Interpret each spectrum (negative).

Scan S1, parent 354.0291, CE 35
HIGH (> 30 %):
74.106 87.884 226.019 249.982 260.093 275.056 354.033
Best ion formula, uncertain: C16H14Cl2NO4-. This scan alone may not settle the call. RT = 1.5 min.
Fragment ions: 226.019 C11H10Cl2N- | 249.982 C12H6Cl2NO- | 260.093 C14H14NO4- | 354.033 C16H14Cl2NO4- (precursor)

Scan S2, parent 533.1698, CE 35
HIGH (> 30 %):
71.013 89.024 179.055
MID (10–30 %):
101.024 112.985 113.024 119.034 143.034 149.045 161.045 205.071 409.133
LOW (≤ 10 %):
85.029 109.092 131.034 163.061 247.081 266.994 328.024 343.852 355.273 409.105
Likely formula C18H32O15 ([M+HCOO]-, ion C19H33O17-). RT = 1.6 min.
Fragment ions: 71.013 C3H3O2- | 85.029 C4H5O2- | 89.024 C3H5O3- | 101.024 C4H5O3- | 113.024 C5H5O3- | 119.034 C4H7O4- | 131.034 C5H7O4- | 143.034 C6H7O4- | 149.045 C5H9O5- | 161.045 C6H9O5- | 163.061 C6H11O5- | 179.055 C6H11O6- | 205.071 C8H13O6- | 247.081 C10H15O7- | 409.133 C16H25O12-
Possible structures for C18H32O15 [M+HCOO]- (probability): 7% CC1OC(OC(C=O)C(O)C(OC2OC(CO)C(O)C(O)C2O)C(O)CO)C(O)C(O)C1O | 7% CC1OC(OC(C(O)CO)C(OC2OC(CO)C(O)C(O)C2O)C(O)C=O)C(O)C(O)C1O | 5% Glycan 3-Fucosyllactose, CC1OC(OC2C(O)C(O)OC(CO)C2OC2OC(CO)C(O)C(O)C2O)C(O)C(O)C1O | 3% Glycan B-Trisaccharide, CC1OC(OC(C=O)C(OC2OC(CO)C(O)C(O)C2O)C(O)C(O)CO)C(O)C(O)C1O | 78% other

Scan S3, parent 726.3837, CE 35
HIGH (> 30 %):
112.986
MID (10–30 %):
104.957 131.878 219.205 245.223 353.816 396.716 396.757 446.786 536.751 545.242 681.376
Unassigned. RT = 1.6 min

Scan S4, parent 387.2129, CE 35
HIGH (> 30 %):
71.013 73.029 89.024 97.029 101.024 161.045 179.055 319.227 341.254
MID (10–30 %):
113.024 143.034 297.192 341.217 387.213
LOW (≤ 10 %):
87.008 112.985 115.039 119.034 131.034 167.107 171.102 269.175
No confident match or formula. The spectrum may be mixed. RT = 1.8 min

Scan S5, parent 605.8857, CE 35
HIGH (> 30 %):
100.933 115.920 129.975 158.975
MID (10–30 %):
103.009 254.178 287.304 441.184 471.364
Likely inorganic or metal-containing ion. The spectrum may be mixed. RT = 0.0 min

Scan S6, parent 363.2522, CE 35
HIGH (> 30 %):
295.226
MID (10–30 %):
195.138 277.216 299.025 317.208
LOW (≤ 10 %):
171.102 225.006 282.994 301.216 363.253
Candidate ion formulas, none certain: C22H35O4- 0.92. The first would be C22H36O4 as [M-H]-. Assuming C22H35O4-: fragments: 317.208 C20H29O3-, 301.216 C20H29O2-, 295.226 C18H31O3-, 277.216 C18H29O2-, 195.138 C12H19O2-, 171.102 C9H15O3-. The spectrum may be mixed. RT = 1.8 min

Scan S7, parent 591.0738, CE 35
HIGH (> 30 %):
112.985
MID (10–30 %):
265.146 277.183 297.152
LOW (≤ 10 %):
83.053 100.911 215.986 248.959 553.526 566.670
Likely inorganic or metal-containing ion. RT = 1.8 min

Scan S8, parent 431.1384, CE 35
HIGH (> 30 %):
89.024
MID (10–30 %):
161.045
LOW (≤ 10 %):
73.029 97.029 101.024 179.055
Best ion formula, uncertain: C15H27O14-. RT = 1.6 min.
Fragment ions: 89.024 C3H5O3- | 101.024 C4H5O3- | 161.045 C6H9O5- | 179.055 C6H11O6-

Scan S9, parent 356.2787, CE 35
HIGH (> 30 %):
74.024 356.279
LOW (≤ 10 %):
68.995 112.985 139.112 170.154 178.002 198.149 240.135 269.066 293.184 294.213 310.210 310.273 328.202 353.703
Best ion formula, uncertain: C20H38NO4-. RT = 1.8 min.
Fragment ions: 74.024 C2H4NO2- | 139.112 C9H15O- | 170.154 C10H20NO- | 198.149 C11H20NO2- | 310.273 C19H36NO2- | 356.279 C20H38NO4- (precursor)

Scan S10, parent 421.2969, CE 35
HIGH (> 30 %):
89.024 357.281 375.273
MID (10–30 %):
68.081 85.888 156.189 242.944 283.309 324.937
Precursor loses CH2O2 + H2O to 357.281. The spectrum may be mixed. RT = 2.3 min

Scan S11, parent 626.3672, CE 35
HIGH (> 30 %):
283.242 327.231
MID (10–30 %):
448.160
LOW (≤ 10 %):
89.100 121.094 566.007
Best ion formula, uncertain: C29H57NO11P-. Another ion of the same compound would help confirm this. RT = 2.3 min.
Fragment ions: 283.242 C21H31-

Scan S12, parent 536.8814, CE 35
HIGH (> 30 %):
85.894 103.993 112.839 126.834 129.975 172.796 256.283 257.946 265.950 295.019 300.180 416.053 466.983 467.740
Likely inorganic or metal-containing ion. The spectrum may be mixed. RT = 1.0 min

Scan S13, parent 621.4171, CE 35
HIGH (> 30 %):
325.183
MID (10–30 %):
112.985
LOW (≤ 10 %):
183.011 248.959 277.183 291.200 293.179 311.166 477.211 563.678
Best ion formula, uncertain: C36H59O8-. The selected precursor is its M+2 isotope peak. RT = 1.9 min

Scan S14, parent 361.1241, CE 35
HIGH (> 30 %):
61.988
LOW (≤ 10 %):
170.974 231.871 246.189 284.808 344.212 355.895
Candidate ion formulas, none certain: C18H21N2O4S- 0.15; C14H21N2O9- 0.12. RT = 1.5 min

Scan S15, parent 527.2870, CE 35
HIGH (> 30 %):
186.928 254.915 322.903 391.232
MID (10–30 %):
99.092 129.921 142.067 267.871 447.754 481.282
Not annotated. The spectrum may be mixed. RT = 1.5 min

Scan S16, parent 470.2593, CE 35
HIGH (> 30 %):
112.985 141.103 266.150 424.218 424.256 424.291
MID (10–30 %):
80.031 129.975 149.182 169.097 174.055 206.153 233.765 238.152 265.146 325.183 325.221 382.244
Precursor loses CH2O2 to 424.256, C2H6O to 424.218. The spectrum may be mixed. RT = 1.8 min

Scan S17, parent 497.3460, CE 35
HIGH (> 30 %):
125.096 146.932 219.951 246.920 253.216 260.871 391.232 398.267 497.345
Ion formula C28H49O7-; adduct and structure open. This scan alone may not settle the call. RT = 2.3 min

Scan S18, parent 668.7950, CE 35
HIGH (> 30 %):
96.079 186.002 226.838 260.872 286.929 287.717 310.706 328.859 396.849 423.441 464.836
Likely inorganic or metal-containing ion. RT = 0.1 min

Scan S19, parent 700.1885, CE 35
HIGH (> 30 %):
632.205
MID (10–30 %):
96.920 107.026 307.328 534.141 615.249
Best ion formula, uncertain: C24H39NNaO21-. Another ion of the same compound would help confirm this. RT = 1.5 min

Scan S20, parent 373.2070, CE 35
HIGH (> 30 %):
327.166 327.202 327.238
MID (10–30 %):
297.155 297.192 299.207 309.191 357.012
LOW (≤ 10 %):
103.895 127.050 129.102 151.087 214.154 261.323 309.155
Best ion formula, uncertain: C16H29N4O6-. The spectrum may be mixed. RT = 1.8 min.
Fragment ions: 127.050 C5H7N2O2- | 129.102 C6H13N2O- | 151.087 C8H11N2O- | 214.154 C10H20N3O2- | 297.155 C13H21N4O4- | 297.192 C14H25N4O3- | 299.207 C14H27N4O3- | 309.155 C14H21N4O4- | 309.191 C15H25N4O3- | 327.166 C14H23N4O5- | 327.202 C15H27N4O4-

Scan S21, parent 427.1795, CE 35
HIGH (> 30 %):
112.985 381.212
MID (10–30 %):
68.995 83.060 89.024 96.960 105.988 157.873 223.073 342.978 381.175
No confident match or formula. The spectrum may be mixed. RT = 1.7 min

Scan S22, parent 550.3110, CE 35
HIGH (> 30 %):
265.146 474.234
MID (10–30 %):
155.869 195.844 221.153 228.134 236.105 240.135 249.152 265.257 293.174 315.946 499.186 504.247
Candidate ion formulas, none certain: C26H49NO9P- 0.17. RT = 1.7 min

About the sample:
Organism or sample type: Homo sapiens
MS platform: Obitrap ID-X Tribrid
This injection: material: tibial bone; time: 2-10 days (fresh, pre-placement); decomposition stage: Fresh; clinical group: deceased body donor; method: HILIC, negative ESI, metabolomics
Title: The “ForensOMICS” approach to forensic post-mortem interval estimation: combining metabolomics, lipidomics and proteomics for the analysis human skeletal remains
